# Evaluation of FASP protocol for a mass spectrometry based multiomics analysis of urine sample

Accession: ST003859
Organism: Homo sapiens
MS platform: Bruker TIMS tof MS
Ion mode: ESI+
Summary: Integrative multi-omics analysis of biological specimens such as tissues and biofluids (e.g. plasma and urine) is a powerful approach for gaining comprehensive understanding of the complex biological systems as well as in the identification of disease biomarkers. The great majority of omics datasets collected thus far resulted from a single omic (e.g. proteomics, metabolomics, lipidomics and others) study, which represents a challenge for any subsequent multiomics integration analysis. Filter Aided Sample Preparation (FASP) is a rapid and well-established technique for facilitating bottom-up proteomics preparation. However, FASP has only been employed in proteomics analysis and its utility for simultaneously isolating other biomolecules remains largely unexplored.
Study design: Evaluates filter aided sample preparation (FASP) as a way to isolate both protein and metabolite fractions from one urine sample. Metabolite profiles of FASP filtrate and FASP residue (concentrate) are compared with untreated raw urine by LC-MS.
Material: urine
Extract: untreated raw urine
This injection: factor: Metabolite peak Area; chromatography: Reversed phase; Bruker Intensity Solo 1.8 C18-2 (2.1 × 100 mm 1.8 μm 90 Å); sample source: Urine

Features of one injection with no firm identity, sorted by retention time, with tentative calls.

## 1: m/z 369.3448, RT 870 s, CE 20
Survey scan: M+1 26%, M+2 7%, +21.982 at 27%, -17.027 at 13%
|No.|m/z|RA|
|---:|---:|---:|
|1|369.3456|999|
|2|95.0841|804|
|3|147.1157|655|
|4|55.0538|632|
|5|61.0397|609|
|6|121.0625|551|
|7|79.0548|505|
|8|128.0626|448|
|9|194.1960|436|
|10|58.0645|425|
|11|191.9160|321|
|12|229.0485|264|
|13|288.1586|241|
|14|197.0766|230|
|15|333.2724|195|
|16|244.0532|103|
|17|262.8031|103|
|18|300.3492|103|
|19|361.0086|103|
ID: Formula candidates: C22H45N2O2+, score 0.71. Top candidate: [M+H]+ of C22H44N2O2. Assuming C22H45N2O2+: peaks explained: 147.1157 C11H15+, 121.0625 C8H9O+, 95.0841 C7H11+, 79.0548 C6H7+, 58.0645 C3H8N+, 55.0538 C4H7+.

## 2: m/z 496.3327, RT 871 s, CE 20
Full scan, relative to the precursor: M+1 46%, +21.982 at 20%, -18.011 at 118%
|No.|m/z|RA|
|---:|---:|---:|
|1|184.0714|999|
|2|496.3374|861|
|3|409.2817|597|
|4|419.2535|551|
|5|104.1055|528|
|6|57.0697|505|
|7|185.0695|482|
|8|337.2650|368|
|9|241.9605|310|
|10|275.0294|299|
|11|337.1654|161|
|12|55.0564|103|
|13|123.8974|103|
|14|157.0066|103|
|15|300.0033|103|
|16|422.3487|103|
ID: Ion formula probably C24H51NO7P+.
Peak assignments: 57.0697: C4H9+; 104.1055: C5H14NO+; 184.0714: C5H15NO4P+; 419.2535: C21H40O6P+; 496.3374: C24H51NO7P+ (precursor)

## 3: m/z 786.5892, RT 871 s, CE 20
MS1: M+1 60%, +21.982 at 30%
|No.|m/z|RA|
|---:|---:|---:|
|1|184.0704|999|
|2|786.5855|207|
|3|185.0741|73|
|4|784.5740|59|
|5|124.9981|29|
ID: Ion formula probably C44H85NO8P+. Class: Glycerophospholipids. This scan alone may not settle the call.
Peak assignments: 184.0704: C5H15NO4P+

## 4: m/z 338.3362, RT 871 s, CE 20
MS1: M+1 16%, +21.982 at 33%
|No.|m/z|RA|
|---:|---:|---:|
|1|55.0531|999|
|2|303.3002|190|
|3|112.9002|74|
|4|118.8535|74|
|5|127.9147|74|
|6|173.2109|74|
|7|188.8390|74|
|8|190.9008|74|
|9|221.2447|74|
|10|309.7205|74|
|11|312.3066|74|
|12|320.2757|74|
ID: Neutral losses: H2O + NH3 to 303.3002. Fragments with one fitting formula: 55.0531 C4H7+. Formula candidates: C22H44NO+, score 0.22.

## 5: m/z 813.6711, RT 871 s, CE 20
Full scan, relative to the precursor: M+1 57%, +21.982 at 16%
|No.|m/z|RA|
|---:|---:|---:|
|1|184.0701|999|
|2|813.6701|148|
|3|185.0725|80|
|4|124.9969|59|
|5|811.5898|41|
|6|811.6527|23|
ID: Composition C47H94N2O6P+; not identified further.

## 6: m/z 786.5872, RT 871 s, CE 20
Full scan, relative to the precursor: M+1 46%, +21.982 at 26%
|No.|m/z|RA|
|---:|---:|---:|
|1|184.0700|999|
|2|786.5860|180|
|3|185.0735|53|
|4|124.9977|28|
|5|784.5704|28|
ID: Ion formula probably C44H85NO8P+. This scan alone may not settle the call.

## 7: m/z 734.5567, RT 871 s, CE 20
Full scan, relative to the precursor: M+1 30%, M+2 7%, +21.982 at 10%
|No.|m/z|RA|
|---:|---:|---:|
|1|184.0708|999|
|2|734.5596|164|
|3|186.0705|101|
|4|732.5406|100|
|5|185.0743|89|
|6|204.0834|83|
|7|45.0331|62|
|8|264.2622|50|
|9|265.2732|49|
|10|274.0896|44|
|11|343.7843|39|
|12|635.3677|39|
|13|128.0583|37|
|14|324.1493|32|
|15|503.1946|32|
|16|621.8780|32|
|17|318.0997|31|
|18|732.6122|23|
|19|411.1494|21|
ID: Tentatively the lipid PC 32:0 (C40H80NO8P, [M+H]+).
Peak assignments: 45.0331: C2H5O+; 184.0708: C5H15NO4P+; 204.0834: C8H14NO5+; 734.5596: C40H81NO8P+ (precursor)

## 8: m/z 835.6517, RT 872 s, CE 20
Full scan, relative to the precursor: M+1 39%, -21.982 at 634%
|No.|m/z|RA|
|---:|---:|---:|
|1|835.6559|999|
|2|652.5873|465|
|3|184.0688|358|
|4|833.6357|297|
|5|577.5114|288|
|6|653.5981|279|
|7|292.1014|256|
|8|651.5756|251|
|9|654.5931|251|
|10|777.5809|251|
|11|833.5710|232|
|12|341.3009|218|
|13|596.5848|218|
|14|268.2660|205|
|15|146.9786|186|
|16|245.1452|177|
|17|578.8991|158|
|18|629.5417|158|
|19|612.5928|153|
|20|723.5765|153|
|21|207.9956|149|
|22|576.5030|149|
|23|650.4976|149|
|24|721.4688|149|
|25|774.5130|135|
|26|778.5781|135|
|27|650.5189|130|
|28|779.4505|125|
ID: Ion formula probably C47H93N2NaO6P+. This scan alone may not settle the call.
